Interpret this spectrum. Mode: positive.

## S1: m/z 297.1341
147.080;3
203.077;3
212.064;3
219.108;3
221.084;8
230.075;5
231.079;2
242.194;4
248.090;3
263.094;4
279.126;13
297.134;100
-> Candidate ion formulas, none certain: C15H22ClN2O2+ (score 0.14, explains 62%). It comes off at 1.5 min.

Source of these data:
Listed for the study as a whole: Streptomyces cattleya RLe1, Streptomyces mobaraensis RLe3, Streptomyces albospinus RLe7, Streptomyces lividans RLe9
Acquired on: micrOTOF-Q II
Sample: medium: solid medium; time: 96 hours
Title: Lychnophora ericoides Endophytes Coculture 02
